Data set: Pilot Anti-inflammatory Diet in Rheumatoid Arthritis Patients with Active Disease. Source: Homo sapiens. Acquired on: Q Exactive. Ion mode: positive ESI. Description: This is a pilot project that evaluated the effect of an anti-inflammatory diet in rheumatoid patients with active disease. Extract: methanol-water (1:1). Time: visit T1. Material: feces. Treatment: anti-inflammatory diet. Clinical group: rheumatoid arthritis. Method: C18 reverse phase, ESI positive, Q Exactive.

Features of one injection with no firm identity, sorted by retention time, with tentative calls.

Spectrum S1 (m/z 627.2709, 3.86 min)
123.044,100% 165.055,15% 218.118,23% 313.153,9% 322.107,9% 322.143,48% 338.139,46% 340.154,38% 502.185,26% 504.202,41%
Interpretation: Low-mass fragments fit 123.044 C7H7O2+. No formula scored well. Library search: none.

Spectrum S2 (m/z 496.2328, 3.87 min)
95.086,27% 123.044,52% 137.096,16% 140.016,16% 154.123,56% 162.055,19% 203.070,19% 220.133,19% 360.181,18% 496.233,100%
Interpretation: Ion formula probably C28H34NO7+.
Annotated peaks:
- 95.086 = C7H11+
- 123.044 = C7H7O2+
- 137.096 = C9H13O+
- 154.123 = C9H16NO+
- 162.055 = C9H8NO2+
- 203.070 = C12H11O3+
- 220.133 = C13H18NO2+
- 360.181 = C20H26NO5+
- 496.233 = C28H34NO7+ precursor

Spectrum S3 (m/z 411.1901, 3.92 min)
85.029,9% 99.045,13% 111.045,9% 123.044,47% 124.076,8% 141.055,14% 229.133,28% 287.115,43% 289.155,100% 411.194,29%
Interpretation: Low-mass fragments fit 141.055 C7H9O3+, 124.076 C7H10NO+, 123.044 C7H7O2+, 111.045 C6H7O2+, 99.045 C5H7O2+, 85.029 C4H5O2+. Ranked ion formulas (unconfirmed): C23H27N2O5+ (93% of fragment height). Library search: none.

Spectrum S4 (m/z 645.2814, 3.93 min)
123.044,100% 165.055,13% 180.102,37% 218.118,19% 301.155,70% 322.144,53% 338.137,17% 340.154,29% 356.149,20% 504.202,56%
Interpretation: Low-mass fragments fit 123.044 C7H7O2+. No formula scored well. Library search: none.

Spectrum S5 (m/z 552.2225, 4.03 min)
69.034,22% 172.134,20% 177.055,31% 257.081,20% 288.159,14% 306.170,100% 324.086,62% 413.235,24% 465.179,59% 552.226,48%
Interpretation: Ranked ion formulas (unconfirmed): C30H34NO9+ (82% of fragment height). Assuming C30H34NO9+: main product ions: 324.086 C18H14NO5+, 306.170 C17H24NO4+, 288.159 C17H22NO3+, 257.081 C15H13O4+, 177.055 C10H9O3+, 172.134 C9H18NO2+, 69.034 C4H5O+. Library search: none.

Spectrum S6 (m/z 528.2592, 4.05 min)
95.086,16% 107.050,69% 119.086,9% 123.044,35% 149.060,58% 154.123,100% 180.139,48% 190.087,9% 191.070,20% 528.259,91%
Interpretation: Low-mass fragments fit 154.123 C9H16NO+, 123.044 C7H7O2+, 119.086 C9H11+, 107.050 C7H7O+, 95.086 C7H11+. No formula scored well. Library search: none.

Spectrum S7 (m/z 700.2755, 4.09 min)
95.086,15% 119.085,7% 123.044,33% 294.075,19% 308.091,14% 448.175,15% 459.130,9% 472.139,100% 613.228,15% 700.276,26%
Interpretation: Low-mass fragments fit 123.044 C7H7O2+, 119.085 C9H11+, 95.086 C7H11+. No formula scored well. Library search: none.

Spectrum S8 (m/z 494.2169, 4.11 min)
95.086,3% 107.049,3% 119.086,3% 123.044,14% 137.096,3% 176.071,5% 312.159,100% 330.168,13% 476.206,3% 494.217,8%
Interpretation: Ion formula probably C28H32NO7+.
Annotated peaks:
- 123.044 = C7H7O2+
- 176.071 = C10H10NO2+
- 312.159 = C19H22NO3+
- 330.168 = C16H26O7+•
- 494.217 = C28H32NO7+ precursor

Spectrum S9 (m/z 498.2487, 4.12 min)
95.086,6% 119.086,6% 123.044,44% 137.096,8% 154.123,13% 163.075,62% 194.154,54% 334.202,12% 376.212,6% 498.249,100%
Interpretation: Ranked ion formulas (unconfirmed): C28H36NO7+ (92% of fragment height). Assuming C28H36NO7+: main product ions: 376.212 C21H30NO5+, 334.202 C19H28NO4+, 194.154 C12H20NO+, 163.075 C10H11O2+, 154.123 C9H16NO+, 137.096 C9H13O+, 123.044 C7H7O2+, 119.086 C9H11+, 95.086 C7H11+. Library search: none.

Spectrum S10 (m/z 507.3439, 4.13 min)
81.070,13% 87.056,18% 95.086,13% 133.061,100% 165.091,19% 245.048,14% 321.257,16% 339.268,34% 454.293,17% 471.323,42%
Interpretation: Likely Asn-UDCA, CC(CCC(=O)NC(CC(N)=O)C(=O)O)C1CCC2C3C(O)CC4CC(O)CCC4(C)C3CCC12C or a close isomer (C28H46N2O6, [M+H]+). Likely class: Steroids and steroid derivatives.
Annotated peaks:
- 81.070 = C6H9+
- 87.056 = C3H7N2O+
- 95.086 = C7H11+
- 133.061 = C4H9N2O3+
- 165.091 = C10H13O2+
- 339.268 = C24H35O+
- 471.323 = C28H43N2O4+ (2 H2O lost)

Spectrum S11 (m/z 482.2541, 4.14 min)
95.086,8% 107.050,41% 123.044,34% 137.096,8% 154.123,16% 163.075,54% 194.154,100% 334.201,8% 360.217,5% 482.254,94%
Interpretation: Ion formula probably C28H36NO6+.
Annotated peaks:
- 95.086 = C7H11+
- 107.050 = C7H7O+
- 123.044 = C7H7O2+
- 137.096 = C9H13O+
- 154.123 = C9H16NO+
- 163.075 = C10H11O2+
- 194.154 = C12H20NO+
- 334.201 = C19H28NO4+
- 360.217 = C21H30NO4+
- 482.254 = C28H36NO6+ precursor

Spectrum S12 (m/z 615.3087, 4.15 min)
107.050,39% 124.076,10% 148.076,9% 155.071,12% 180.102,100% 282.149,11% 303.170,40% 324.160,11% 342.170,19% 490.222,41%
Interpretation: Low-mass fragments fit 155.071 C8H11O3+, 124.076 C7H10NO+, 107.050 C7H7O+. No formula scored well. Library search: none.

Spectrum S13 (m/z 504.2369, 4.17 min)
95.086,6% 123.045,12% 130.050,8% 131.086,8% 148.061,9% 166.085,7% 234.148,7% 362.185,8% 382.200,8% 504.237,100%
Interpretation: Ion formula probably C30H34NO6+. Another ion of the same compound would help confirm this.
Annotated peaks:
- 95.086 = C7H11+
- 123.045 = C7H7O2+
- 130.050 = C5H8NO3+
- 131.086 = C10H11+
- 148.061 = C5H10NO4+
- 504.237 = C30H34NO6+ precursor

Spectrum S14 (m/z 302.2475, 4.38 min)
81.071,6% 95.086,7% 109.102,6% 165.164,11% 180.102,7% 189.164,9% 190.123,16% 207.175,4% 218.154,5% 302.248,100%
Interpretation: Ion formula probably C20H32NO+.
Annotated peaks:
- 81.071 = C6H9+
- 95.086 = C7H11+
- 109.102 = C8H13+
- 165.164 = C12H21+
- 189.164 = C14H21+
- 190.123 = C12H16NO+
- 207.175 = C14H23O+ (C6H9N lost)
- 218.154 = C14H20NO+ (C6H12 lost)
- 302.248 = C20H32NO+ precursor

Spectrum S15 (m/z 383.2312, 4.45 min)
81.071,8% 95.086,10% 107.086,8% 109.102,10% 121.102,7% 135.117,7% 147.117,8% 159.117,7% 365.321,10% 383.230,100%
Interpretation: Ion formula probably C21H32N2NaO3+. Another ion of the same compound would help confirm this.
Annotated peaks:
- 81.071 = C6H9+
- 95.086 = C7H11+
- 107.086 = C8H11+
- 109.102 = C8H13+
- 121.102 = C9H13+
- 135.117 = C10H15+
- 147.117 = C11H15+
- 159.117 = C12H15+
- 383.230 = C21H32N2NaO3+ precursor

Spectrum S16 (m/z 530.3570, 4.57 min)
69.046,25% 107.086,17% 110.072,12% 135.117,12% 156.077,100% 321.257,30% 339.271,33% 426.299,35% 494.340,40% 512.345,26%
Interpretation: Low-mass fragments fit 156.077 C6H10N3O2+, 135.117 C10H15+, 110.072 C5H8N3+, 107.086 C8H11+. No formula scored well. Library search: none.

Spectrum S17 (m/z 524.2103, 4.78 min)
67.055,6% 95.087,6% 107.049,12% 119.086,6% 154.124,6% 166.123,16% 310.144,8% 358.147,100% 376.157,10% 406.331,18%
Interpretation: Low-mass fragments fit 166.123 C10H16NO+, 119.086 C9H11+, 107.049 C7H7O+. No formula scored well. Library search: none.

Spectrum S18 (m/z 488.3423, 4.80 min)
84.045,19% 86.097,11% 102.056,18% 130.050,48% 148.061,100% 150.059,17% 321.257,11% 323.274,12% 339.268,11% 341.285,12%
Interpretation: Low-mass fragments fit 148.061 C5H10NO4+, 130.050 C5H8NO3+, 102.056 C4H8NO2+, 86.097 C5H12N+. No formula scored well. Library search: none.

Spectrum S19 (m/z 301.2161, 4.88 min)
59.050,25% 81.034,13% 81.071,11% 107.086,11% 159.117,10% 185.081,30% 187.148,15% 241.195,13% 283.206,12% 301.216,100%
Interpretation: Composition C20H29O2+; not identified further.
Annotated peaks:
- 59.050 = C3H7O+
- 81.034 = C5H5O+
- 81.071 = C6H9+
- 107.086 = C8H11+
- 159.117 = C12H15+
- 187.148 = C14H19+
- 241.195 = C18H25+ (C2H4O2 lost)
- 283.206 = C20H27O+ (H2O lost)
- 301.216 = C20H29O2+ precursor

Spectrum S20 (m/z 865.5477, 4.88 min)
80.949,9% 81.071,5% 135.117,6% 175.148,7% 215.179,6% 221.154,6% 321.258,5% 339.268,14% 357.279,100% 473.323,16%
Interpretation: Low-mass fragments fit 135.117 C10H15+, 81.071 C6H9+. No formula scored well. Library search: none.

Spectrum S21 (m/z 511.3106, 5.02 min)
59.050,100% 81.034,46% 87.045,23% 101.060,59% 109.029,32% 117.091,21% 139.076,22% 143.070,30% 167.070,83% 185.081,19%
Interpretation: Ion formula probably C24H47O11+.
Annotated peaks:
- 59.050 = C3H7O+
- 81.034 = C5H5O+
- 87.045 = C4H7O2+
- 101.060 = C5H9O2+
- 109.029 = C6H5O2+
- 117.091 = C6H13O2+
- 139.076 = C8H11O2+
- 143.070 = C7H11O3+
- 167.070 = C9H11O3+
- 185.081 = C9H13O4+

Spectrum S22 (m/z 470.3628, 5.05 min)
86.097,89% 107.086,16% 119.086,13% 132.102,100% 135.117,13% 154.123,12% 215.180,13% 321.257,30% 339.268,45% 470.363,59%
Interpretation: Likely leucinodeoxycholic acid, CC(C)CC(NC(=O)CCC(C)C1CCC2C3CCC4CC(O)CCC4(C)C3CC(O)C12C)C(=O)O or a close isomer (C30H51NO5, [M+H-2H2O]+). Likely class: Steroids and steroid derivatives.
Ranked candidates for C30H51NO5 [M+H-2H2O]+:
- 71% leucinodeoxycholic acid, CC(C)CC(NC(=O)CCC(C)C1CCC2C3CCC4CC(O)CCC4(C)C3CC(O)C12C)C(=O)O
- 29% not listed
Annotated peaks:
- 86.097 = C5H12N+
- 107.086 = C8H11+
- 119.086 = C9H11+
- 132.102 = C6H14NO2+
- 135.117 = C10H15+
- 154.123 = C9H16NO+
- 215.180 = C16H23+
- 339.268 = C24H35O+
- 470.363 = C30H48NO3+ precursor

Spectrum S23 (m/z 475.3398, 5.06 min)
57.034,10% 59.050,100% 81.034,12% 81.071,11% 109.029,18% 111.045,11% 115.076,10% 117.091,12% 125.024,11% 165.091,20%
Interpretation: Low-mass fragments fit 125.024 C6H5O3+, 117.091 C6H13O2+, 115.076 C6H11O2+, 111.045 C6H7O2+, 109.029 C6H5O2+, 81.034 C5H5O+. No formula scored well. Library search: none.

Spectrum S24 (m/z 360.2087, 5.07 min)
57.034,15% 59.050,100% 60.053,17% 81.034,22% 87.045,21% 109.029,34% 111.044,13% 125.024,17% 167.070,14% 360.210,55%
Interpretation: Low-mass fragments fit 125.024 C6H5O3+, 111.044 C6H7O2+, 109.029 C6H5O2+, 81.034 C5H5O+. No formula scored well. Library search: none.

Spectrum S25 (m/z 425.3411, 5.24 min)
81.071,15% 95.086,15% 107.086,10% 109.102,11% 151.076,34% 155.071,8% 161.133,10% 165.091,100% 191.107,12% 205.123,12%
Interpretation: [M+H]+ of C29H44O2; best candidate, uncertain: alpha-Tocotrienol, CC(C)=CCCC(C)=CCCC(C)=CCCC1(C)CCc2c(C)c(O)c(C)c(C)c2O1. Likely class: Prenol lipids.
Ranked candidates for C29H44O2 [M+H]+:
- 57% alpha-Tocotrienol, CC(C)=CCCC(C)=CCCC(C)=CCCC1(C)CCc2c(C)c(O)c(C)c(C)c2O1
- 13% C=C(CCC=C(C)CCC=C(C)CCC=C(C)C)CCc1c(C)c(O)c(C)c(C)c1O
- 4% COc1c(CC=C(C)CCC=C(C)CCC=C(C)CCC=C(C)C)cc(O)c(C)c1C
- 3% COc1cc2c(c(C)c1C)OC(C)(CCC=C(C)CCC=C(C)CCC=C(C)C)CC2
- 23% not listed
Annotated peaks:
- 81.071 = C6H9+
- 95.086 = C7H11+
- 107.086 = C8H11+
- 109.102 = C8H13+
- 151.076 = C9H11O2+
- 161.133 = C12H17+
- 165.091 = C10H13O2+
- 191.107 = C12H15O2+
- 205.123 = C13H17O2+

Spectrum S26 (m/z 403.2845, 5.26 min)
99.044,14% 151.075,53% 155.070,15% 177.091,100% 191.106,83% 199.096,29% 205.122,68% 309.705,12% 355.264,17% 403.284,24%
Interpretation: Composition C25H39O4+; not identified further. A better scan would help confirm this.
Annotated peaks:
- 99.044 = C5H7O2+
- 151.075 = C9H11O2+
- 155.070 = C8H11O3+
- 177.091 = C11H13O2+
- 191.106 = C12H15O2+
- 199.096 = C10H15O4+
- 205.122 = C13H17O2+
- 355.264 = C24H35O2+ (CH4O2 lost)
- 403.284 = C25H39O4+ precursor

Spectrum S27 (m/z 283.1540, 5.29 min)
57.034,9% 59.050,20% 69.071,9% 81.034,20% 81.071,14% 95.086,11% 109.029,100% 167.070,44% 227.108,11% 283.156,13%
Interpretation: Ion formula probably C15H23O5+. Another ion of the same compound would help confirm this.
Annotated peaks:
- 57.034 = C3H5O+
- 59.050 = C3H7O+
- 69.071 = C5H9+
- 81.034 = C5H5O+
- 81.071 = C6H9+
- 95.086 = C7H11+
- 109.029 = C6H5O2+
- 167.070 = C9H11O3+
- 283.156 = C15H23O5+ precursor

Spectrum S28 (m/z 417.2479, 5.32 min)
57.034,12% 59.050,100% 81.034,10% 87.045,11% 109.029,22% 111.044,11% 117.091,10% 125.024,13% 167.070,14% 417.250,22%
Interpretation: Ion formula probably C21H37O8+.
Annotated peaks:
- 57.034 = C3H5O+
- 59.050 = C3H7O+
- 81.034 = C5H5O+
- 87.045 = C4H7O2+
- 109.029 = C6H5O2+
- 111.044 = C6H7O2+
- 117.091 = C6H13O2+
- 125.024 = C6H5O3+
- 167.070 = C9H11O3+
- 417.250 = C21H37O8+ precursor

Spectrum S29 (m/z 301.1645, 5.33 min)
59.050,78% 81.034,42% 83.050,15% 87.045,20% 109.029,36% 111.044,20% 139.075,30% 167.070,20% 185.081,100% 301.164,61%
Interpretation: C15H25O6+; most likely C15H24O6 as [M+H]+. No structure assigned.
Ranked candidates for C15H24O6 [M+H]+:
- 14% CC1(C)OC2C3OC(C)(C)OC3C3OC(C)(C)OC3C2O1
- 4% C=CCOCC1OC2OC(C)(C)OC2C2OC(C)(C)OC12
- 82% not listed
Annotated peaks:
- 59.050 = C3H7O+
- 81.034 = C5H5O+
- 83.050 = C5H7O+
- 87.045 = C4H7O2+
- 109.029 = C6H5O2+
- 111.044 = C6H7O2+
- 139.075 = C8H11O2+
- 167.070 = C9H11O3+
- 185.081 = C9H13O4+
- 301.164 = C15H25O6+ precursor

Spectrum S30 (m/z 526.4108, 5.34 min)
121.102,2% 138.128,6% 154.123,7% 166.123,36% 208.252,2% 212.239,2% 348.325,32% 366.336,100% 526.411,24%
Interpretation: Ion formula probably C30H56NO6+.
Annotated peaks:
- 138.128 = C9H16N+
- 154.123 = C9H16NO+
- 166.123 = C10H16NO+
- 366.336 = C23H44NO2+
- 526.411 = C30H56NO6+ precursor
